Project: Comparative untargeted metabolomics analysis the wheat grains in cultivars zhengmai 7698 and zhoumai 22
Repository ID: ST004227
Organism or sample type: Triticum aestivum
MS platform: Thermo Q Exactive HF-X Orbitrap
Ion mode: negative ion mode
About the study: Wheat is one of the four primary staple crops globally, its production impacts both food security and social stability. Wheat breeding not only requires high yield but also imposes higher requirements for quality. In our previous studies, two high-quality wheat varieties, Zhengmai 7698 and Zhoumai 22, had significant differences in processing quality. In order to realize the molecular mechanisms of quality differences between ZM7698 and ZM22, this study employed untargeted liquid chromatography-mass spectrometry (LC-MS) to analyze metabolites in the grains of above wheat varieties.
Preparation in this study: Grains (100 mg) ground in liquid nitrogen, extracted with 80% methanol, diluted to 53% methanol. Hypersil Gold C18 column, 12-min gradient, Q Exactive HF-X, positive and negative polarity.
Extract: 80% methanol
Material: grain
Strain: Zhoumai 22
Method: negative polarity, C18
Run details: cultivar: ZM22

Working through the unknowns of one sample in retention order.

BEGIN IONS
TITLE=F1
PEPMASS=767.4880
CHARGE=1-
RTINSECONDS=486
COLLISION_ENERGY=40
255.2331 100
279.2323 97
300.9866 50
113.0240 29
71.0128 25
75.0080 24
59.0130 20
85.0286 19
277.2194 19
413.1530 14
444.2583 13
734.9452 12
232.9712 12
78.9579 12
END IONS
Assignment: Tentative composition C42H72O10P-. The spectrum may be mixed.

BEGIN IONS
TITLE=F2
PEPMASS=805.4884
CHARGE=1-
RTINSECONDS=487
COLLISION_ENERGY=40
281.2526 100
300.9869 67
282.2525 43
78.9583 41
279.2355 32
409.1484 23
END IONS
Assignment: Tentative composition C41H74O13P-. This scan alone may not settle the call. Much of the strong signal is not assigned to this ion. The spectrum may be mixed.

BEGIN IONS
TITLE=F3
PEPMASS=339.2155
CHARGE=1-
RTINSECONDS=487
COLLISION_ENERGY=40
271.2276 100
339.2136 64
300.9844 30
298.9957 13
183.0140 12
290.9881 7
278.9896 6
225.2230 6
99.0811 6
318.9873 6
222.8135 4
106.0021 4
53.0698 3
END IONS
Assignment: The ion is C17H32NaO5-. Another ion of the same compound would help confirm this. The spectrum may be mixed.

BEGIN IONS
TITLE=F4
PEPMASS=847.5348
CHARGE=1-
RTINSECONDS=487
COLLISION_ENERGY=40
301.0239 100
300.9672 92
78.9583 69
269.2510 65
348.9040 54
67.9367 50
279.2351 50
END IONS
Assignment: A weak lead: PI 35:2, C44H81O13P, [M-H]-.

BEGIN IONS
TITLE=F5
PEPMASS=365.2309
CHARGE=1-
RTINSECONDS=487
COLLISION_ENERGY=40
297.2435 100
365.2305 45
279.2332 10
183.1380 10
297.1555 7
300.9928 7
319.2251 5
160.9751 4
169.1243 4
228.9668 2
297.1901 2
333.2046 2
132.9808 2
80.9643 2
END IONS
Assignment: The ion is C19H34NaO5-. Another ion of the same compound would help confirm this.

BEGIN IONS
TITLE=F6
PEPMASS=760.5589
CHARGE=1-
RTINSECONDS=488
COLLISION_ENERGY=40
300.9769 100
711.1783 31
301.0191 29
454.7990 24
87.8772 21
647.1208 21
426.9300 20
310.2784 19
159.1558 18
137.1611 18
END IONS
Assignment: Tentative composition C41H78NO11-. Another ion of the same compound would help confirm this. Much of the strong signal is not assigned to this ion.

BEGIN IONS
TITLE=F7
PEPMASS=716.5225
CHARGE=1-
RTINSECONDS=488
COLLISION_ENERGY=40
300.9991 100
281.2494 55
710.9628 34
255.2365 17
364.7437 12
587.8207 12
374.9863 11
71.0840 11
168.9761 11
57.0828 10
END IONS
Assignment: Tentative composition C39H75NO8P-. The spectrum may be mixed.

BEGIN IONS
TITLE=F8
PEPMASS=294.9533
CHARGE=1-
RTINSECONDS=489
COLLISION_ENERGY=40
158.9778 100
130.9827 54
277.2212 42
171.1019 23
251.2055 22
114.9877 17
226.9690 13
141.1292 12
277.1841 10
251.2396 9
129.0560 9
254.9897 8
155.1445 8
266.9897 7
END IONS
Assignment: Reads as inorganic or metal-containing ion. This scan alone may not settle the call. Confidence 0.78. The spectrum may be mixed.

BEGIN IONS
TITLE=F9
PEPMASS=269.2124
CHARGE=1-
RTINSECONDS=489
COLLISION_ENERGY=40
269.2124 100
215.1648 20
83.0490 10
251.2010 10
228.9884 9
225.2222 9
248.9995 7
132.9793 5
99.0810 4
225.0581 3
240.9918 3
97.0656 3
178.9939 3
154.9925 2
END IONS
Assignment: Neutral losses: H2O to 251.2010.

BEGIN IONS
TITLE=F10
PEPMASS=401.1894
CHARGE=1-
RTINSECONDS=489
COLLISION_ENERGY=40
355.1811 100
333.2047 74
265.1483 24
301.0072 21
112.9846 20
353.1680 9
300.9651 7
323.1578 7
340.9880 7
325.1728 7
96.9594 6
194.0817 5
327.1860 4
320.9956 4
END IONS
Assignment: Reads as metal adduct ion. Confidence 0.55. The spectrum may be mixed.

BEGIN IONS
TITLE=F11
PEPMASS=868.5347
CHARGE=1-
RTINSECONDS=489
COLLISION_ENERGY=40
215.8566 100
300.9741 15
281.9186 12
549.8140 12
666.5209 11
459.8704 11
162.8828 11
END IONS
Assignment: Tentative composition C46H79NO12P-. Much of the strong signal is not assigned to this ion.

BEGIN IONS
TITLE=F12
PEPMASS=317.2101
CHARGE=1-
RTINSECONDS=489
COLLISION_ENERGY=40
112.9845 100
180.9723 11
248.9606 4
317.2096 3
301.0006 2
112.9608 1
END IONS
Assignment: The ion is C18H30NaO3-. Another ion of the same compound would help confirm this. Much of the strong signal is not assigned to this ion. The spectrum may be mixed.

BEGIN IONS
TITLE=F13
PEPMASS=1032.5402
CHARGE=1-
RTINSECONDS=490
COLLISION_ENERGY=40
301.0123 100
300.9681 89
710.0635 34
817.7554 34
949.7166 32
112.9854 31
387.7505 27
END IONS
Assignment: [M-H]- of C50H83NO21; a weak lead is Tomatine, CC1CCC2(NC1)OC1CC3C4CCC5CC(OC6OC(CO)C(OC7OC(CO)C(O)C(OC8OCC(O)C(O)C8O)C7OC7OC(CO)C(O)C(O)C7O)C(O)C6O)CCC5(C)C4CCC3(C)C1C2C or something close to it. Confidence 0.65.
Structure candidates for C50H83NO21 [M-H]-, most likely first: Tomatine, CC1CCC2(NC1)OC1CC3C4CCC5CC(OC6OC(CO)C(OC7OC(CO)C(O)C(OC8OCC(O)C(O)C8O)C7OC7OC(CO)C(O)C(O)C7O)C(O)C6O)CCC5(C)C4CCC3(C)C1C2C: 0.45; none of these: 0.55

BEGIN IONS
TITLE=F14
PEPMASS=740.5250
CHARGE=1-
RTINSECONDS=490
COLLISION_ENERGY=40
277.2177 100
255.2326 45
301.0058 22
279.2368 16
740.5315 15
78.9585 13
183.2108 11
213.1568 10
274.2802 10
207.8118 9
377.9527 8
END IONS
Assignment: The ion is C41H75NO8P-. This scan alone may not settle the call.

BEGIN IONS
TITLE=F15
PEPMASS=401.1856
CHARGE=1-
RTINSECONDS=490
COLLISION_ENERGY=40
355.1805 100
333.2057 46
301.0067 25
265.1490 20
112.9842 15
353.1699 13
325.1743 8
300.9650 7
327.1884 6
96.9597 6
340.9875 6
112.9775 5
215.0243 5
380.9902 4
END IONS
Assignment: Reads as metal adduct ion. Confidence 0.55. The spectrum may be mixed.

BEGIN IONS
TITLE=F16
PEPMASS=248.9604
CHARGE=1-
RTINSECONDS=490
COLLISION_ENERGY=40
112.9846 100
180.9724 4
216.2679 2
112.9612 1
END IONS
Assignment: Reads as inorganic or metal-containing ion. Confidence 0.65.

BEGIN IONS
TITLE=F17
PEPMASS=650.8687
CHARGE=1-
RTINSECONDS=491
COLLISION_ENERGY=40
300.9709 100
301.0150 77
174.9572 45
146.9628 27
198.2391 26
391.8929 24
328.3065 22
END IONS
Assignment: Reads as inorganic or metal-containing ion. Confidence 0.80.

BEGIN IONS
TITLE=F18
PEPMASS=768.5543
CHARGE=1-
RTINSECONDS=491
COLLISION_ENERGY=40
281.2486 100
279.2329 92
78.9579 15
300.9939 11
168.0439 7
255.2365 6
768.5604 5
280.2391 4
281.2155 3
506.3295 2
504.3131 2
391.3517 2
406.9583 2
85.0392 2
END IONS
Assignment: Tentative composition C43H79NO8P-. Another ion of the same compound would help confirm this.

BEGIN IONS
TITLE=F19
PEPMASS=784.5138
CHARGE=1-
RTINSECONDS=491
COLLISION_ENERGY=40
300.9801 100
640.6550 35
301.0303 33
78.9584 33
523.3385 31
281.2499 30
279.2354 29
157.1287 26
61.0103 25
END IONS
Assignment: Tentative composition C42H75NO10P-.

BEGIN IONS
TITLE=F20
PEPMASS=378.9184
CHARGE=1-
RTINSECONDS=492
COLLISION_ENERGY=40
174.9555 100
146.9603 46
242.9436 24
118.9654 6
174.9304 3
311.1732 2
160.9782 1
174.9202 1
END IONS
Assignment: Reads as inorganic or metal-containing ion. Confidence 0.80.

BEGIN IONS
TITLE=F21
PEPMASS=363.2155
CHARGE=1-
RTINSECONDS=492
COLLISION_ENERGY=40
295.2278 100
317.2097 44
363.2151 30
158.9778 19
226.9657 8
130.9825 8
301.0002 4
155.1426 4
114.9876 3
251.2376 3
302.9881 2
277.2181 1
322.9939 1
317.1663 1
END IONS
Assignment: The ion is C19H32NaO5-. Another ion of the same compound would help confirm this.

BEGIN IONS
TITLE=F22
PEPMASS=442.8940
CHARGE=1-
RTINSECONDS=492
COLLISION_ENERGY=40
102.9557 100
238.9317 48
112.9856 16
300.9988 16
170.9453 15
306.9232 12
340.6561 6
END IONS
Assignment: Reads as inorganic or metal-containing ion. Confidence 0.80.

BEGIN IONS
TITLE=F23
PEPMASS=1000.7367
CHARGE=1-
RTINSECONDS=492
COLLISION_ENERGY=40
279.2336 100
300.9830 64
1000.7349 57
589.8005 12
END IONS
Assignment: C59H103NO9P-; most likely C59H104NO9P as [M-H]-. No structure assigned.

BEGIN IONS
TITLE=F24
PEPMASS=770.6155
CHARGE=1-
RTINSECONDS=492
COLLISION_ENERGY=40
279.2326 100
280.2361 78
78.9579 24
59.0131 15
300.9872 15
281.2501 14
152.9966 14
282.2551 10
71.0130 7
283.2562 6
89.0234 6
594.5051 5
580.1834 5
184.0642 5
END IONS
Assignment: Unassigned. The spectrum may be mixed.

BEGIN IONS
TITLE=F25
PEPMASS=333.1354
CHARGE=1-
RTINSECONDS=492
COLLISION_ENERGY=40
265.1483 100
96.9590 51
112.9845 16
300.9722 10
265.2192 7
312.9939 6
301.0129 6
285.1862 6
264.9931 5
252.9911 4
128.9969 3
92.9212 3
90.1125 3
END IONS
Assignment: Tentative composition C13H26NaO6S-. Another ion of the same compound would help confirm this. The spectrum may be mixed.

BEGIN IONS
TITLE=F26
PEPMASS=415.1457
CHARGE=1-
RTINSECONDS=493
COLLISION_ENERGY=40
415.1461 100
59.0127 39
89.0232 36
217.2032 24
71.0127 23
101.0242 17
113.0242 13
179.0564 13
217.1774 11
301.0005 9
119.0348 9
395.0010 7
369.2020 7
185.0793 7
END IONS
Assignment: No annotation.

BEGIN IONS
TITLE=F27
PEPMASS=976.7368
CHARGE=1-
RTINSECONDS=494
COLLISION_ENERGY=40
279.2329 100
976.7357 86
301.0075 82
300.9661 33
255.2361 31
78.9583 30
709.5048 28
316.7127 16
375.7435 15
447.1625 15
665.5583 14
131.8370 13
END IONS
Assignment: Tentative composition C57H103NO9P-. This scan alone may not settle the call.

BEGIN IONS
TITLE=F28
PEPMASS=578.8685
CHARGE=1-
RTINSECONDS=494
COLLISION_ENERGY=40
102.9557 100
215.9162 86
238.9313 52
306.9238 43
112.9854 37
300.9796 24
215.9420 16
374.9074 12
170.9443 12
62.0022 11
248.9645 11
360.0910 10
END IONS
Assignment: Reads as inorganic or metal-containing ion. Confidence 0.80.

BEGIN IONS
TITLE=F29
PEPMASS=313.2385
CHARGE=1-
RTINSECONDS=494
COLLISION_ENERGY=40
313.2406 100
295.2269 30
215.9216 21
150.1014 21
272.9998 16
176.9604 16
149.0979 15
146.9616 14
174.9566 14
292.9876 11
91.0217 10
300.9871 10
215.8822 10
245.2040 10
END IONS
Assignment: Neutral losses: H2O to 295.2269. The spectrum may be mixed.
